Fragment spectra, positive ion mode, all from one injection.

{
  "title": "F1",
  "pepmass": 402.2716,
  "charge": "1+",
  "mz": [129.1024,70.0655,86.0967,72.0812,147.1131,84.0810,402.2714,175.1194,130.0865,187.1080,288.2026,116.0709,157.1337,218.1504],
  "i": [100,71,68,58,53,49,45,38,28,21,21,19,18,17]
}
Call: Best ion formula, uncertain: C18H36N5O5+. (p = 0.70). Retention time: 21 s.
Peaks: m/z 402.2714 precursor; m/z 288.2026 C12H26N5O3+; m/z 218.1504 C9H20N3O3+; m/z 187.1080 C8H15N2O3+; m/z 175.1194 C6H15N4O2+; m/z 157.1337 C8H17N2O+; m/z 147.1131 C6H15N2O2+; m/z 130.0865 C6H12NO2+; m/z 116.0709 C5H10NO2+; m/z 86.0967 C5H12N+; m/z 84.0810 C5H10N+; m/z 72.0812 C4H10N+; m/z 70.0655 C4H8N+

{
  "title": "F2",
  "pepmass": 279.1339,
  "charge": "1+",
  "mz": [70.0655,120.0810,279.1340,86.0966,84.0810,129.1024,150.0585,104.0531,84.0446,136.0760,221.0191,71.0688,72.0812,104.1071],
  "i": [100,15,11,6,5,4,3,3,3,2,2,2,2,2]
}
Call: Tentatively prolyltyrosine, O=C(O)C(Cc1ccc(O)cc1)NC(=O)C1CCCN1 or a related isomer (C14H18N2O4, [M+H]+). Likely class: Carboxylic acids and derivatives. (p = 0.66). Retention time: 27 s.
Candidates for C14H18N2O4 [M+H]+, with the chance of each: prolyltyrosine, O=C(O)C(Cc1ccc(O)cc1)NC(=O)C1CCCN1 (0.66); other (0.34)
Peaks: m/z 279.1340 precursor; m/z 120.0810 C8H10N+; m/z 86.0966 C5H12N+; m/z 84.0810 C5H10N+; m/z 70.0655 C4H8N+

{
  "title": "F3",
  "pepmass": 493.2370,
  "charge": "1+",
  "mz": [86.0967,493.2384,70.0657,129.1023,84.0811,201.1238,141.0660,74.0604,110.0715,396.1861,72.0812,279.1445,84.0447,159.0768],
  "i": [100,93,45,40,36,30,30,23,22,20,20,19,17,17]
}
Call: C20H34N6NaO7+; most likely C20H34N6O7 as [M+Na]+. No structure assigned. A better scan would help confirm this. (p = 0.79). Retention time: 32 s.
Peaks: m/z 493.2384 precursor; m/z 396.1861 C15H27N5NaO6+; m/z 201.1238 C9H17N2O3+; m/z 159.0768 C6H11N2O3+; m/z 141.0660 C6H9N2O2+; m/z 110.0715 C5H8N3+; m/z 86.0967 C5H12N+; m/z 84.0811 C5H10N+; m/z 84.0447 C4H6NO+; m/z 74.0604 C3H8NO+; m/z 72.0812 C4H10N+; m/z 70.0657 C4H8N+

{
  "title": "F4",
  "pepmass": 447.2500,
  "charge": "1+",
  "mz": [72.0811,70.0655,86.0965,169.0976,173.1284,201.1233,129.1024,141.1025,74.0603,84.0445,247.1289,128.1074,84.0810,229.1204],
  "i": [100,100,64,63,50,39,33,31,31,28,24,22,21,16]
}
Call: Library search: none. Formula candidates: C24H35N2O6+ (94% of fragment height). Fragments with one fitting formula: 169.0976 C8H13N2O2+, 141.1025 C7H13N2O+, 128.1074 C7H14NO+, 86.0965 C5H12N+, 84.0810 C5H10N+, 84.0445 C4H6NO+, 74.0603 C3H8NO+, 72.0811 C4H10N+, 70.0655 C4H8N+. Retention time: 113 s.

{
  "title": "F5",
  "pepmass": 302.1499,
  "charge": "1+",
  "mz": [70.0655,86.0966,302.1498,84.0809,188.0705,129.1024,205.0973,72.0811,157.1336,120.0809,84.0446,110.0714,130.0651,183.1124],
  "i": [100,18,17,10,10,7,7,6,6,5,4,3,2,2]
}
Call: [M+H]+ of C16H19N3O3; probably prolyltryptophan, O=C(O)C(Cc1c[nH]c2ccccc12)NC(=O)C1CCCN1 or a near isomer. Likely class: Carboxylic acids and derivatives. (p = 0.74). Retention time: 114 s.
Candidates for C16H19N3O3 [M+H]+, with the chance of each: prolyltryptophan, O=C(O)C(Cc1c[nH]c2ccccc12)NC(=O)C1CCCN1 (0.74); other (0.26)
Peaks: m/z 302.1498 precursor; m/z 205.0973 C11H13N2O2+; m/z 188.0705 C11H10NO2+; m/z 120.0809 C8H10N+; m/z 86.0966 C5H12N+; m/z 84.0809 C5H10N+; m/z 84.0446 C4H6NO+; m/z 72.0811 C4H10N+; m/z 70.0655 C4H8N+

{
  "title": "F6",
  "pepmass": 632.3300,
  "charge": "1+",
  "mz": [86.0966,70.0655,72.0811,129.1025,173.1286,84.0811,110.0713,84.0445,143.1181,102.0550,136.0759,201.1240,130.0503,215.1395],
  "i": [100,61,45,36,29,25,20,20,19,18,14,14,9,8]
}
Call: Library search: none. No formula scored well. Fragments with one fitting formula: 173.1286 C8H17N2O2+, 143.1181 C7H15N2O+, 136.0759 C8H10NO+, 130.0503 C5H8NO3+, 110.0713 C5H8N3+, 102.0550 C4H8NO2+, 86.0966 C5H12N+, 84.0811 C5H10N+, 84.0445 C4H6NO+, 72.0811 C4H10N+, 70.0655 C4H8N+. Retention time: 152 s.

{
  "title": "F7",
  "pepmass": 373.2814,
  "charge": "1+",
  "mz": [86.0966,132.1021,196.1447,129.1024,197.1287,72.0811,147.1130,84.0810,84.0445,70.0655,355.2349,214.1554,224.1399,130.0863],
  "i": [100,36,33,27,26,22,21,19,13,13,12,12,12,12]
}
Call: Tentatively isoleucylleucyllysine, CCC(C)C(N)C(=O)NC(CC(C)C)C(=O)NC(CCCCN)C(=O)O or a related isomer (C18H36N4O4, [M+H]+). (p = 0.51). Retention time: 158 s.
Peaks: m/z 214.1554 C10H20N3O2+; m/z 197.1287 C10H17N2O2+; m/z 196.1447 C10H18N3O+; m/z 147.1130 C6H15N2O2+; m/z 132.1021 C6H14NO2+; m/z 130.0863 C6H12NO2+; m/z 86.0966 C5H12N+; m/z 84.0810 C5H10N+; m/z 84.0445 C4H6NO+; m/z 72.0811 C4H10N+; m/z 70.0655 C4H8N+

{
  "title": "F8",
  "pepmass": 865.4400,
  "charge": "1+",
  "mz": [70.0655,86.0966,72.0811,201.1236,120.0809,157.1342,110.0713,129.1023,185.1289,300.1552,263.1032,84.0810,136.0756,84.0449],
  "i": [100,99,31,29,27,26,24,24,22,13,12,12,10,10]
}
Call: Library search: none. No formula scored well. Fragments with one fitting formula: 157.1342 C8H17N2O+, 120.0809 C8H10N+, 110.0713 C5H8N3+, 86.0966 C5H12N+, 84.0810 C5H10N+, 84.0449 C4H6NO+, 72.0811 C4H10N+, 70.0655 C4H8N+. Retention time: 202 s.

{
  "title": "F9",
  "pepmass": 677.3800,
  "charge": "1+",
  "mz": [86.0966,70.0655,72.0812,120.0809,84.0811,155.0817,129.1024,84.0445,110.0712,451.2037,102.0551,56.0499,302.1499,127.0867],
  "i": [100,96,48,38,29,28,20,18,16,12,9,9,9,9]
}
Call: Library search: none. No formula scored well. Fragments with one fitting formula: 155.0817 C7H11N2O2+, 127.0867 C6H11N2O+, 120.0809 C8H10N+, 110.0712 C5H8N3+, 102.0551 C4H8NO2+, 86.0966 C5H12N+, 84.0811 C5H10N+, 84.0445 C4H6NO+, 72.0812 C4H10N+, 70.0655 C4H8N+, 56.0499 C3H6N+. Retention time: 214 s.

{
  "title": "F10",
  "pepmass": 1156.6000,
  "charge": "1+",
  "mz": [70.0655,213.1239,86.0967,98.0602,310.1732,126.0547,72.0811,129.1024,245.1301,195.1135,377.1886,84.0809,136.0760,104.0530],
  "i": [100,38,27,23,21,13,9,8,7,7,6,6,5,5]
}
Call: Best ion formula, uncertain: C53H82N13O16+. (p = 0.56). Retention time: 225 s.
Peaks: m/z 213.1239 C10H17N2O3+; m/z 195.1135 C10H15N2O2+; m/z 136.0760 C8H10NO+; m/z 126.0547 C6H8NO2+; m/z 98.0602 C5H8NO+; m/z 86.0967 C5H12N+; m/z 84.0809 C5H10N+; m/z 72.0811 C4H10N+; m/z 70.0655 C4H8N+

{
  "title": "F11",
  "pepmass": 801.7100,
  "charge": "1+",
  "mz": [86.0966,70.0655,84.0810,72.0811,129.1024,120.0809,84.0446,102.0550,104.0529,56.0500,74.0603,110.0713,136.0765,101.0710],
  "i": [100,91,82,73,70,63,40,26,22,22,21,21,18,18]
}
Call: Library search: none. No formula scored well. Fragments with one fitting formula: 136.0765 C8H10NO+, 120.0809 C8H10N+, 110.0713 C5H8N3+, 102.0550 C4H8NO2+, 101.0710 C4H9N2O+, 86.0966 C5H12N+, 84.0810 C5H10N+, 84.0446 C4H6NO+, 74.0603 C3H8NO+, 72.0811 C4H10N+, 70.0655 C4H8N+, 56.0500 C3H6N+. Retention time: 234 s.

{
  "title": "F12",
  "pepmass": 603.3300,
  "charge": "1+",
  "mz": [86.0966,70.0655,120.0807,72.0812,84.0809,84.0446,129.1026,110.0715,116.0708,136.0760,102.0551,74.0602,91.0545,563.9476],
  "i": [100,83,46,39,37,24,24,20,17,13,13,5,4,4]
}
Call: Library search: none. No formula scored well. Fragments with one fitting formula: 136.0760 C8H10NO+, 120.0807 C8H10N+, 116.0708 C5H10NO2+, 110.0715 C5H8N3+, 102.0551 C4H8NO2+, 86.0966 C5H12N+, 84.0809 C5H10N+, 84.0446 C4H6NO+, 72.0812 C4H10N+, 70.0655 C4H8N+. Retention time: 237 s.

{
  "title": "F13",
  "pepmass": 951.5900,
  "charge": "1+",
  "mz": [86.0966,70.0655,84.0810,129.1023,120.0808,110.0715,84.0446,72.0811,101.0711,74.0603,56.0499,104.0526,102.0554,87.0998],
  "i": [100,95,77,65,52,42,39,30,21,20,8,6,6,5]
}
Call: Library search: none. No formula scored well. Fragments with one fitting formula: 120.0808 C8H10N+, 110.0715 C5H8N3+, 102.0554 C4H8NO2+, 101.0711 C4H9N2O+, 86.0966 C5H12N+, 84.0810 C5H10N+, 84.0446 C4H6NO+, 74.0603 C3H8NO+, 72.0811 C4H10N+, 70.0655 C4H8N+, 56.0499 C3H6N+. Retention time: 239 s.

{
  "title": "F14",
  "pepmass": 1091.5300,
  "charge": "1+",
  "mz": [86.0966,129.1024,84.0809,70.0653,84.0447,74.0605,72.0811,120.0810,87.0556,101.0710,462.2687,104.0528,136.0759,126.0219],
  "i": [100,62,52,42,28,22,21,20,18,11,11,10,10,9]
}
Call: Best ion formula, uncertain: C52H89KN2NaO14S2+. Another ion of the same compound would help confirm this. (p = 0.67). Retention time: 250 s.
Peaks: m/z 136.0759 C8H10NO+; m/z 126.0219 C2H8NO3S+; m/z 120.0810 C8H10N+; m/z 104.0528 C4H10NS+; m/z 101.0710 C4H9N2O+; m/z 87.0556 C3H7N2O+; m/z 86.0966 C5H12N+; m/z 84.0809 C5H10N+; m/z 84.0447 C4H6NO+; m/z 74.0605 C3H8NO+; m/z 72.0811 C4H10N+; m/z 70.0653 C4H8N+

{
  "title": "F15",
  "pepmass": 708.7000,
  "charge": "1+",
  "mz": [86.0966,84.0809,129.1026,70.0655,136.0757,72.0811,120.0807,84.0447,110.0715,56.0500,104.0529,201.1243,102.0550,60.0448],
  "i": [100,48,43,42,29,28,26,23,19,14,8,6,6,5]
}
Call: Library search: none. No formula scored well. Fragments with one fitting formula: 136.0757 C8H10NO+, 120.0807 C8H10N+, 110.0715 C5H8N3+, 102.0550 C4H8NO2+, 86.0966 C5H12N+, 84.0809 C5H10N+, 84.0447 C4H6NO+, 72.0811 C4H10N+, 70.0655 C4H8N+, 60.0448 C2H6NO+, 56.0500 C3H6N+. Retention time: 255 s.

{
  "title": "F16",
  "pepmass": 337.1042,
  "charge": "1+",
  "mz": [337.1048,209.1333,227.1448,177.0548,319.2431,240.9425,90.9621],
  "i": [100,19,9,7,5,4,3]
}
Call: [M+Na]+ of C18H18O5; probably p-Hydroxyphenethyl trans-ferulate, COc1cc(C=CC(=O)OCCc2ccc(O)cc2)ccc1O or a near isomer. A better scan would help confirm this. (p = 0.74). Retention time: 263 s.
Candidates for C18H18O5 [M+Na]+, with the chance of each: p-Hydroxyphenethyl trans-ferulate, COc1cc(C=CC(=O)OCCc2ccc(O)cc2)ccc1O (0.12); other (0.88)
Peaks: m/z 337.1048 precursor; m/z 209.1333 C16H17+; m/z 177.0548 C10H9O3+

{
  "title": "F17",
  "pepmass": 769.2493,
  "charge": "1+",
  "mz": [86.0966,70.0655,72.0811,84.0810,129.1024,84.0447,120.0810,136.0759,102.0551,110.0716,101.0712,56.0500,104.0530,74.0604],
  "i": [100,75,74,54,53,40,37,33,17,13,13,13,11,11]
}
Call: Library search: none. No formula scored well. Fragments with one fitting formula: 136.0759 C8H10NO+, 120.0810 C8H10N+, 110.0716 C5H8N3+, 102.0551 C4H8NO2+, 101.0712 C4H9N2O+, 86.0966 C5H12N+, 84.0810 C5H10N+, 84.0447 C4H6NO+, 74.0604 C3H8NO+, 72.0811 C4H10N+, 70.0655 C4H8N+, 56.0500 C3H6N+. Retention time: 267 s.

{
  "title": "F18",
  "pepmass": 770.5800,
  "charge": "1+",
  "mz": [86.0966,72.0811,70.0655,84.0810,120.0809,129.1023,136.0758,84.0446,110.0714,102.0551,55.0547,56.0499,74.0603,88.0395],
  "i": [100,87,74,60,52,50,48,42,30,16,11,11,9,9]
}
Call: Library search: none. No formula scored well. Fragments with one fitting formula: 136.0758 C8H10NO+, 120.0809 C8H10N+, 110.0714 C5H8N3+, 102.0551 C4H8NO2+, 88.0395 C3H6NO2+, 86.0966 C5H12N+, 84.0810 C5H10N+, 84.0446 C4H6NO+, 74.0603 C3H8NO+, 72.0811 C4H10N+, 70.0655 C4H8N+, 56.0499 C3H6N+, 55.0547 C4H7+. Retention time: 273 s.

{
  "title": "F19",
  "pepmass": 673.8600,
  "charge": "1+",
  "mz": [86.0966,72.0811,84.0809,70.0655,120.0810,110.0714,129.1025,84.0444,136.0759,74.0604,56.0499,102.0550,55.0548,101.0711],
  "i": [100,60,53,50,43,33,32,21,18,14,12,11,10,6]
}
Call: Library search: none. No formula scored well. Fragments with one fitting formula: 136.0759 C8H10NO+, 120.0810 C8H10N+, 110.0714 C5H8N3+, 102.0550 C4H8NO2+, 101.0711 C4H9N2O+, 86.0966 C5H12N+, 84.0809 C5H10N+, 84.0444 C4H6NO+, 74.0604 C3H8NO+, 72.0811 C4H10N+, 70.0655 C4H8N+, 56.0499 C3H6N+, 55.0548 C4H7+. Retention time: 276 s.

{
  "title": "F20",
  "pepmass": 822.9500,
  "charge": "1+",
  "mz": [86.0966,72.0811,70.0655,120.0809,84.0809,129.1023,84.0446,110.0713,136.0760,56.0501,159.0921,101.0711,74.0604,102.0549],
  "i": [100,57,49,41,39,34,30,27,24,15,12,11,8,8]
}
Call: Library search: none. No formula scored well. Fragments with one fitting formula: 159.0921 C10H11N2+, 136.0760 C8H10NO+, 120.0809 C8H10N+, 110.0713 C5H8N3+, 102.0549 C4H8NO2+, 101.0711 C4H9N2O+, 86.0966 C5H12N+, 84.0809 C5H10N+, 84.0446 C4H6NO+, 74.0604 C3H8NO+, 72.0811 C4H10N+, 70.0655 C4H8N+, 56.0501 C3H6N+. Retention time: 291 s.

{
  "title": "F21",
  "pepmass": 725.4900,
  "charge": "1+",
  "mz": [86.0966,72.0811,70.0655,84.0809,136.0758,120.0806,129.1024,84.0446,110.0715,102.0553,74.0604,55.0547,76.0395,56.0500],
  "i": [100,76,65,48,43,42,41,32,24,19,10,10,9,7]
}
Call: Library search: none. No formula scored well. Fragments with one fitting formula: 136.0758 C8H10NO+, 120.0806 C8H10N+, 110.0715 C5H8N3+, 102.0553 C4H8NO2+, 86.0966 C5H12N+, 84.0809 C5H10N+, 84.0446 C4H6NO+, 76.0395 C2H6NO2+, 74.0604 C3H8NO+, 72.0811 C4H10N+, 70.0655 C4H8N+, 56.0500 C3H6N+, 55.0547 C4H7+. Retention time: 324 s.

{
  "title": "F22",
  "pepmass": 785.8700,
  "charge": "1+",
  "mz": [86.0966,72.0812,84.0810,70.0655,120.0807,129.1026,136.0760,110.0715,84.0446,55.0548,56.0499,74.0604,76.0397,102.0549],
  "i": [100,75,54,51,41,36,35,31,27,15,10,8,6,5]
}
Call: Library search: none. No formula scored well. Fragments with one fitting formula: 136.0760 C8H10NO+, 120.0807 C8H10N+, 110.0715 C5H8N3+, 102.0549 C4H8NO2+, 86.0966 C5H12N+, 84.0810 C5H10N+, 84.0446 C4H6NO+, 76.0397 C2H6NO2+, 74.0604 C3H8NO+, 72.0812 C4H10N+, 70.0655 C4H8N+, 56.0499 C3H6N+, 55.0548 C4H7+. Retention time: 326 s.

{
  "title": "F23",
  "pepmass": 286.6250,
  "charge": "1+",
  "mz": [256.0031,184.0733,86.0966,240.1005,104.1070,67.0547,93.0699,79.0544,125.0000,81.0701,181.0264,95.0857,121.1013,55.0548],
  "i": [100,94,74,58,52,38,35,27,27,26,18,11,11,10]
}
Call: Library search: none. No formula scored well. Fragments with one fitting formula: 86.0966 C5H12N+, 81.0701 C6H9+, 79.0544 C6H7+, 67.0547 C5H7+, 55.0548 C4H7+. Retention time: 342 s.

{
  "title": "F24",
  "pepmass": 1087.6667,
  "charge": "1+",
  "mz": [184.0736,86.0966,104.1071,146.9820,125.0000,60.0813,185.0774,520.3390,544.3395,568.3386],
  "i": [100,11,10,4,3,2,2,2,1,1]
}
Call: Best ion formula, uncertain: C56H101N2O14P2+. (p = 0.59). Retention time: 358 s.
Peaks: m/z 184.0736 C5H15NO4P+; m/z 104.1071 C5H14NO+; m/z 86.0966 C5H12N+

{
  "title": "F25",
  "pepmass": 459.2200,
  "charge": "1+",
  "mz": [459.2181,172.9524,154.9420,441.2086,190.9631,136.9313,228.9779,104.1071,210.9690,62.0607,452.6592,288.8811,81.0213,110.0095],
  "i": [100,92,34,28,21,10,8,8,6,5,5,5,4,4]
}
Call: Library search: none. No formula scored well. Mass differences fit H2O to 441.2086. Fragments with one fitting formula: 104.1071 C5H14NO+, 62.0607 C2H8NO+. Retention time: 391 s.

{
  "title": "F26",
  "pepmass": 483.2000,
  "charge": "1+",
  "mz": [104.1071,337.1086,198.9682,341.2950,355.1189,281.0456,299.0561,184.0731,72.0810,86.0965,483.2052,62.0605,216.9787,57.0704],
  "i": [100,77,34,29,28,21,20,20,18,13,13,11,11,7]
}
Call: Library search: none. No formula scored well. Fragments with one fitting formula: 104.1071 C5H14NO+, 86.0965 C5H12N+, 72.0810 C4H10N+, 62.0605 C2H8NO+, 57.0704 C4H9+. Retention time: 392 s.

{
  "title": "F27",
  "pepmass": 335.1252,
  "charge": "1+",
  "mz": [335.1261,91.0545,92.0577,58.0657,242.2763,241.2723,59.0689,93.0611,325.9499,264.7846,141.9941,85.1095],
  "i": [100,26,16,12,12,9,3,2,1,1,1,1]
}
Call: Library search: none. No formula scored well. Fragments with one fitting formula: 91.0545 C7H7+, 58.0657 C3H8N+. Retention time: 400 s.

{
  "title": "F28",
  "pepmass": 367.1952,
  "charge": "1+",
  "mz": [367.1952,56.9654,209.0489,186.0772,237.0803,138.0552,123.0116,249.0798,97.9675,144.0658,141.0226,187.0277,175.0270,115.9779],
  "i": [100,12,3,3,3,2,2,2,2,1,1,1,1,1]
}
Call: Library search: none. No formula scored well. Fragments with one fitting formula: 144.0658 C6H10NO3+, 138.0552 C7H8NO2+. Retention time: 463 s.

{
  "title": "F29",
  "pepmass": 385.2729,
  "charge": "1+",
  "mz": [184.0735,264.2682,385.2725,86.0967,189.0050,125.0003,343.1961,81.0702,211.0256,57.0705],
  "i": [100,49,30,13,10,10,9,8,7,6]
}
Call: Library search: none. No formula scored well. Fragments with one fitting formula: 86.0967 C5H12N+, 81.0702 C6H9+, 57.0705 C4H9+. Retention time: 475 s.

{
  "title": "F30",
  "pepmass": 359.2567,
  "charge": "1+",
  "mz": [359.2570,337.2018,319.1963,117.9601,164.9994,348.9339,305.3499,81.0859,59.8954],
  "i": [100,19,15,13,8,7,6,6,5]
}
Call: The ion is C21H36NaO3+. Another ion of the same compound would help confirm this. Retention time: 484 s.

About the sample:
Organism or sample type: Mus musculus
Mass spectrometer: Q Exactive
Study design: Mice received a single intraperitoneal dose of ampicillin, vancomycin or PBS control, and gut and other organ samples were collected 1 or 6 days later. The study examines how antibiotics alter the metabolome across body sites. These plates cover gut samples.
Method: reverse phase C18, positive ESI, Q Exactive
Extract: methanol-water (1:1)
Material: duodenum
Dataset: ABX 3D Mouse Plates 1-16
Repository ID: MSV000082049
